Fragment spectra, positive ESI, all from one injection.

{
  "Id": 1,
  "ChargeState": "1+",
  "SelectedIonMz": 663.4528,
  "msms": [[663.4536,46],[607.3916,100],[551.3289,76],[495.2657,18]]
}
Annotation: Precursor loses C4H8 to 607.3916. Likely Tris(2,4-di-tert-butylphenyl)phosphate, CC(C)(C)c1ccc(OP(=O)(Oc2ccc(C(C)(C)C)cc2C(C)(C)C)Oc2ccc(C(C)(C)C)cc2C(C)(C)C)c(C(C)(C)C)c1 (C42H63O4P, [M+H]+). Estimated probability 0.78. Eluted at 3664 s.
Possible structures for C42H63O4P [M+H]+ (probability): Tris(2,4-di-tert-butylphenyl)phosphate, CC(C)(C)c1ccc(OP(=O)(Oc2ccc(C(C)(C)C)cc2C(C)(C)C)Oc2ccc(C(C)(C)C)cc2C(C)(C)C)c(C(C)(C)C)c1 (0.78); other (0.22)

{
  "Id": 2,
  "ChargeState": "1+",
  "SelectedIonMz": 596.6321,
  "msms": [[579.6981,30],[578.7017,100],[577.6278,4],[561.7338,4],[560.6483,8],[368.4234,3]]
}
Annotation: Ion formula probably C39H82NO2+. A better scan would help confirm this. Eluted at 3661 s.

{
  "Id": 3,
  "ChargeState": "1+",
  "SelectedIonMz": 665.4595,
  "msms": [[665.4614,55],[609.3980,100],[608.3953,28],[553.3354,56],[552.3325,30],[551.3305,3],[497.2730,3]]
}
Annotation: Precursor loses C4H8 to 609.3980. Ion formula probably C42H64O4P+. The selected precursor is its M+2 isotope peak. Eluted at 3666 s.

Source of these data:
Organism: Homo sapiens
MS platform: LTQ Orbitrap Velos
This injection: method: lipidomics, positive mode, HSS T3 column, LTQ Orbitrap Velos; time: 36 h; material: primary human microvascular endothelial cells; treatment: icMERS-CoV infection; extract: MPLEx chloroform phase (lipids)
Data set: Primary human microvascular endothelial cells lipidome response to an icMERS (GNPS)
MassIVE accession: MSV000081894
